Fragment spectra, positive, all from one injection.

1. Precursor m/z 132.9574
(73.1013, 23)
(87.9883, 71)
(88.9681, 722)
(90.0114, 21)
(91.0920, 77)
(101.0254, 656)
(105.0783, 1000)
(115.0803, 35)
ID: Likely inorganic or metal-containing ion. A better scan would help confirm this. Retention 10.7 min.

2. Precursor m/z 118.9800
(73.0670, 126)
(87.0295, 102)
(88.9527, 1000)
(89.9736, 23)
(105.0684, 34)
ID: Likely inorganic or metal-containing ion. A better scan would help confirm this. Retention 10.7 min.

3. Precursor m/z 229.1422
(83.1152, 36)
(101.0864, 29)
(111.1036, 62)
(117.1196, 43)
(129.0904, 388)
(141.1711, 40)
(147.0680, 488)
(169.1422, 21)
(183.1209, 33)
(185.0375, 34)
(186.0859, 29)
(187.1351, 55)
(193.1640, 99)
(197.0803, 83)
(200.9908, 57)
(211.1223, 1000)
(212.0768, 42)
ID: Best ion formula, uncertain: C12H21O4+. A better scan would help confirm this. Much of the strong signal is not assigned to this ion. Retention 10.7 min.

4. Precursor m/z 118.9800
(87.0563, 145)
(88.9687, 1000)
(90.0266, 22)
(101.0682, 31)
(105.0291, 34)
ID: Likely inorganic or metal-containing ion. A better scan would help confirm this. Retention 10.7 min.

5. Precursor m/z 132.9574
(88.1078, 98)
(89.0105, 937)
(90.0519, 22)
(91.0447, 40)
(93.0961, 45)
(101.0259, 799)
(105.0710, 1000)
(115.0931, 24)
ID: Likely inorganic or metal-containing ion. A better scan would help confirm this. Retention 10.7 min.

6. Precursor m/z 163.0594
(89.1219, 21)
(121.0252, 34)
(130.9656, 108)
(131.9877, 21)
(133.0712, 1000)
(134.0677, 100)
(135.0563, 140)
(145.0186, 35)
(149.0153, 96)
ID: Best ion formula, uncertain: C6H11O5+. A better scan would help confirm this. Much of the strong signal is not assigned to this ion. Retention 10.7 min.

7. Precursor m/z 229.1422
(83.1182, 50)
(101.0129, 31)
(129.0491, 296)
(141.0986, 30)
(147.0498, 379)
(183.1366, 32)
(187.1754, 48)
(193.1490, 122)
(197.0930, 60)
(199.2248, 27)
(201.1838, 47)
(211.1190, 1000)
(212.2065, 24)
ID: Best ion formula, uncertain: C12H21O4+. A better scan would help confirm this. Much of the strong signal is not assigned to this ion. Retention 10.7 min.

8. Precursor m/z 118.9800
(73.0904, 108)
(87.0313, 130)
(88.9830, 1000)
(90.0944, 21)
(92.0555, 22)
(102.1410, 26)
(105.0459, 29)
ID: Likely inorganic or metal-containing ion. A better scan would help confirm this. Retention 10.7 min.

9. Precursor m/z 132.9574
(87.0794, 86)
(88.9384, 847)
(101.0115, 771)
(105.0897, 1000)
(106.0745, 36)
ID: Likely inorganic or metal-containing ion. A better scan would help confirm this. Retention 10.7 min.

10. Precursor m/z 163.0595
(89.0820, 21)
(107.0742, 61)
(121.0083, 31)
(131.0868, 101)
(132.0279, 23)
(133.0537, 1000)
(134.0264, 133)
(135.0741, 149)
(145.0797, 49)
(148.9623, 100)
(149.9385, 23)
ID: Best ion formula, uncertain: C6H11O5+. A better scan would help confirm this. Much of the strong signal is not assigned to this ion. Retention 10.7 min.

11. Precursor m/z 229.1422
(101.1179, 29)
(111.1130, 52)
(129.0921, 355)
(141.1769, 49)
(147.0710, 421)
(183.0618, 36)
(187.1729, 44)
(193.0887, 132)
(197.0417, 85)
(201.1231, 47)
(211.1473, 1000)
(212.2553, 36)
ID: Best ion formula, uncertain: C12H21O4+. A better scan would help confirm this. Much of the strong signal is not assigned to this ion. Retention 10.7 min.

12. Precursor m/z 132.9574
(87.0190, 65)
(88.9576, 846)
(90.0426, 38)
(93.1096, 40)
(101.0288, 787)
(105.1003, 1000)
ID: Likely inorganic or metal-containing ion. A better scan would help confirm this. Retention 10.7 min.

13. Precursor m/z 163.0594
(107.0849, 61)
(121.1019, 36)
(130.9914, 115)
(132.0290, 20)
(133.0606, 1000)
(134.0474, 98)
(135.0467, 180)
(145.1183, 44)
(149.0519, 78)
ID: Best ion formula, uncertain: C6H11O5+. A better scan would help confirm this. Much of the strong signal is not assigned to this ion. Retention 10.7 min.

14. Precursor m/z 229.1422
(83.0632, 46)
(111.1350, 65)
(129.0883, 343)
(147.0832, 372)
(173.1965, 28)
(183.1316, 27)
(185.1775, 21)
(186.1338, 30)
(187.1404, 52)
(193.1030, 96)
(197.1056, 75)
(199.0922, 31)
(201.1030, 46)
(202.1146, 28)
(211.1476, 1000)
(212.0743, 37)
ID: Best ion formula, uncertain: C12H21O4+. A better scan would help confirm this. Much of the strong signal is not assigned to this ion. Retention 10.7 min.

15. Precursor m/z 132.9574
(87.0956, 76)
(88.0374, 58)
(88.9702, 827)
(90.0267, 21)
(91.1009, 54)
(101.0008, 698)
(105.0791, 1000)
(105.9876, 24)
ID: Likely inorganic or metal-containing ion. A better scan would help confirm this. Retention 10.7 min.

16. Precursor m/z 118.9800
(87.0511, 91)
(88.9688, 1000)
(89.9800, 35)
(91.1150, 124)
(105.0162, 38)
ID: Likely inorganic or metal-containing ion. A better scan would help confirm this. Retention 10.8 min.

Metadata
Source: Homo sapiens
MS platform: LTQ Orbitrap Velos (Thermo Scientific)
Material: maternal plasma
Project: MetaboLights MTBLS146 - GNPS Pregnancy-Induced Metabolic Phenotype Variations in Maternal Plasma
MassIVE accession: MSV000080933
